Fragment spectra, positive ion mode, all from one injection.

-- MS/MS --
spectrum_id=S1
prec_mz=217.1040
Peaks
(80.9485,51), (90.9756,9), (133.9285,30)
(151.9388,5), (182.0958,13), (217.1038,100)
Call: Likely inorganic or metal-containing ion. A better scan would help confirm this. RT 767 s.

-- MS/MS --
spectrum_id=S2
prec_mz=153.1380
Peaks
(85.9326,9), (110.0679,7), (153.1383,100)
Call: Best ion formula, uncertain: C9H17N2+. A better scan would help confirm this. RT 773 s.

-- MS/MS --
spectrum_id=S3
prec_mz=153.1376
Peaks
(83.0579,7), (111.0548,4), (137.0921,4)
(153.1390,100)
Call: Best ion formula, uncertain: C9H17N2+. A better scan would help confirm this. RT 775 s.

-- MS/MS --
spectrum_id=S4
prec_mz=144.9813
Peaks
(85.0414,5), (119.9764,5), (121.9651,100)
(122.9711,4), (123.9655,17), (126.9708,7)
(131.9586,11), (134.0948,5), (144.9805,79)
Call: Likely inorganic or metal-containing ion. RT 776 s.

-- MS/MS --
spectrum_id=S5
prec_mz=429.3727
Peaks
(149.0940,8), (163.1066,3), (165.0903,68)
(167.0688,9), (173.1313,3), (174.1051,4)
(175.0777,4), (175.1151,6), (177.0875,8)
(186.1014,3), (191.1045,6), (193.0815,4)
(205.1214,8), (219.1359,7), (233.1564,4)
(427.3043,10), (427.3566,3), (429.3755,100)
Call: Formula candidates: C29H49O2+ 0.22. RT 776 s.

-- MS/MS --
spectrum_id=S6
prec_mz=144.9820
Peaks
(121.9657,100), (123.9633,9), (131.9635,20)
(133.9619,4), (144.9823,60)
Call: Likely inorganic or metal-containing ion. RT 777 s.

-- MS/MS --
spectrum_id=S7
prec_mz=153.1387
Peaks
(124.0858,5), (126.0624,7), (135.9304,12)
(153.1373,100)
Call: Best ion formula, uncertain: C9H17N2+. A better scan would help confirm this. RT 777 s.

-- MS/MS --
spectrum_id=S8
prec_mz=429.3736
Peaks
(137.0959,2) C9H13O+, (149.0950,2) C10H13O+, (151.0769,2)
(163.1124,4) C11H15O+, (165.0909,20) C10H13O2+, (166.0927,2)
(167.0708,5), (177.0914,5) C11H13O2+, (179.1069,2) C11H15O2+
(189.1284,2), (191.1087,4), (205.1245,3)
(206.1216,2), (207.1035,2), (219.1393,4)
(331.2643,2) C22H35O2+ loss of C7H14, (427.3084,5), (429.3728,100) C29H49O2+ (precursor)
Call: The ion is C29H49O2+. A better scan would help confirm this. RT 777 s.

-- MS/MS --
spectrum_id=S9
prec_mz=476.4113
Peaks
(151.0774,4), (167.0721,18), (207.1014,8) C12H15O3+
(431.3528,100) C28H47O3+ loss of C2H7N, (432.3543,30), (433.3637,4)
Call: Best ion formula, uncertain: C30H54NO3+. A better scan would help confirm this. RT 778 s.

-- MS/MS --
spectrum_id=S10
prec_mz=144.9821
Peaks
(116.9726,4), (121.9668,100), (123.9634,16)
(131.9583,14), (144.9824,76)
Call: Likely inorganic or metal-containing ion. RT 778 s.

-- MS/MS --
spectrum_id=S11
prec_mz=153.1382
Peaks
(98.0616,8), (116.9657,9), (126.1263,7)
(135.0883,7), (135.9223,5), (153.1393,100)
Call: Best ion formula, uncertain: C9H17N2+. RT 778 s.

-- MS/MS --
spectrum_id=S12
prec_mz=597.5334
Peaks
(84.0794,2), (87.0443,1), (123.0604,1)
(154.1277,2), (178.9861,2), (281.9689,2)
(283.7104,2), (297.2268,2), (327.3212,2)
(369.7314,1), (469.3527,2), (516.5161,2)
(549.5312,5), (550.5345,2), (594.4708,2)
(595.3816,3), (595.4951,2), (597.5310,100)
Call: Precursor loses CH4S to 549.5312. Small ions: 87.0443 C4H7O2+. RT 781 s.

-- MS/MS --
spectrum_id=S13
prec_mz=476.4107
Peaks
(80.9479,7), (82.9477,9), (123.0419,11)
(138.0544,8), (165.0893,23), (167.0656,26)
(177.0940,11), (206.0928,8), (240.1133,10)
(270.9467,9), (287.2351,7), (326.7825,9)
(329.2496,8), (353.2958,8), (431.3493,100) C28H47O3+ loss of C2H7N
(432.3569,15), (473.3380,9), (474.3448,12)
Call: Best ion formula, uncertain: C30H54NO3+. A better scan would help confirm this. RT 782 s.

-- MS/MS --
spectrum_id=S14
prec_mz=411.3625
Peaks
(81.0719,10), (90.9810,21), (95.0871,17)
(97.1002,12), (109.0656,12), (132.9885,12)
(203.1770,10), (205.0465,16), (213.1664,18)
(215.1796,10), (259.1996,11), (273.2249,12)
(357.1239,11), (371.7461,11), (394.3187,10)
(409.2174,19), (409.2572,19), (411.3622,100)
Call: Best ion formula, uncertain: C29H47O+. A better scan would help confirm this. Some main peaks are unassigned, so the spectrum may be mixed. RT 789 s.

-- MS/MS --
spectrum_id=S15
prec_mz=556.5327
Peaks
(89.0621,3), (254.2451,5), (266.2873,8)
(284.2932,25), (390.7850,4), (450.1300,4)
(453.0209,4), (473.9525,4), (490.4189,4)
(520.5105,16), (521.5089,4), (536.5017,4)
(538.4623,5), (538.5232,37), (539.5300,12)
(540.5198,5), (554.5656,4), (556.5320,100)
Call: Precursor loses H2O to 538.5232, 2 H2O to 520.5105. RT 794 s.

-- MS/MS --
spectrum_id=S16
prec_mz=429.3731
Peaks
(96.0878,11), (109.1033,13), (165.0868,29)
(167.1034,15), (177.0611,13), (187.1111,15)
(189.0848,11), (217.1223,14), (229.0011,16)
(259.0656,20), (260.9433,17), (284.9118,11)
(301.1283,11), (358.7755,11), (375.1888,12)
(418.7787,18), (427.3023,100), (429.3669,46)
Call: The ion is C29H49O2+. A better scan would help confirm this. Some main peaks are unassigned, so the spectrum may be mixed. RT 799 s.

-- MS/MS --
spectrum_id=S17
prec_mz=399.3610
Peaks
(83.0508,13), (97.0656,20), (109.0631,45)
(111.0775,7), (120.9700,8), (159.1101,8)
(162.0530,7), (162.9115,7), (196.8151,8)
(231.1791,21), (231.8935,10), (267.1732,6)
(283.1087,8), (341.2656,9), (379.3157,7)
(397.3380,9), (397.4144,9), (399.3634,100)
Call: The ion is C28H47O+. A better scan would help confirm this. RT 804 s.

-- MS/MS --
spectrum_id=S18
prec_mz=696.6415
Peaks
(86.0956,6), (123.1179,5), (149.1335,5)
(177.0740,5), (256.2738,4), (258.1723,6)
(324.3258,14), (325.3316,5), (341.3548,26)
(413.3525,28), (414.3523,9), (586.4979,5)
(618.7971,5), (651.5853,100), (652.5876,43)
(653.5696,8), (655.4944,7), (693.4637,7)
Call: Formula candidates: C43H87NO3P+ 0.11. Precursor loses C2H7N to 651.5853. Small ions: 86.0956 C5H12N+. RT 805 s.

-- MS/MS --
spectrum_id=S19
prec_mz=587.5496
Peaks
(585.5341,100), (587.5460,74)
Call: Best ion formula, uncertain: C36H72N2NaO2+. This ion alone may not settle the call. RT 806 s.

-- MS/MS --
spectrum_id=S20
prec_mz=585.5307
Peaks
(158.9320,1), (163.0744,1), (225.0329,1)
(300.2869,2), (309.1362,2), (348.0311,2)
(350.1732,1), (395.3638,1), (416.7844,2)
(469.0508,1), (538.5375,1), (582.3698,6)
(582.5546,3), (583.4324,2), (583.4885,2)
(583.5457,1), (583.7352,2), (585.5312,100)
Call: The ion is C36H70N2NaO2+. This ion alone may not settle the call. RT 807 s.

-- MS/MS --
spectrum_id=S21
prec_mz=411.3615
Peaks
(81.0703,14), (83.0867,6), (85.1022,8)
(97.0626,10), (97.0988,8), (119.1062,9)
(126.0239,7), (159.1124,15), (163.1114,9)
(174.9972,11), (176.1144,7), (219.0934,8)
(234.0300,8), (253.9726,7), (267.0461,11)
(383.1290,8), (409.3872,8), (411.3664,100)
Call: Small ions: 119.1062 C6H15O2+, 81.0703 C6H9+. RT 807 s.

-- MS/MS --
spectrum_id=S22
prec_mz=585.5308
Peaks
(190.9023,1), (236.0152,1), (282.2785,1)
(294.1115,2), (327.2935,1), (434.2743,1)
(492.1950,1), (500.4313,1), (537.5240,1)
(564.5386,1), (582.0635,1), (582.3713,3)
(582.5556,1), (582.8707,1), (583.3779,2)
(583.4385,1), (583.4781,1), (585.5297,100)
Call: The ion is C36H70N2NaO2+. This ion alone may not settle the call. RT 808 s.

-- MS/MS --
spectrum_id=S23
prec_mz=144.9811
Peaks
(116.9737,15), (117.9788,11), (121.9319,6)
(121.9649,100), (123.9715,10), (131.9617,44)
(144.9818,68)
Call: Likely inorganic or metal-containing ion. RT 809 s.

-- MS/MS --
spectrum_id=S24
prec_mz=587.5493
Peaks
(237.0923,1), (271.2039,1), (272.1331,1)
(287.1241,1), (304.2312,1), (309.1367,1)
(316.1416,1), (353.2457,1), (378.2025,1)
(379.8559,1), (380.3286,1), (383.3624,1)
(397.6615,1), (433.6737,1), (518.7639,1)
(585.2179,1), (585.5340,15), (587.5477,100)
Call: Best ion formula, uncertain: C38H71N2O2+. RT 811 s.

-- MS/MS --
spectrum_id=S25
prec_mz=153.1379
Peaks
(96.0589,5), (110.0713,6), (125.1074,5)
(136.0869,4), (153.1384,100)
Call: Best ion formula, uncertain: C9H17N2+. RT 812 s.

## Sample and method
Sample origin: Mus musculus
MS platform: maXis
Preparation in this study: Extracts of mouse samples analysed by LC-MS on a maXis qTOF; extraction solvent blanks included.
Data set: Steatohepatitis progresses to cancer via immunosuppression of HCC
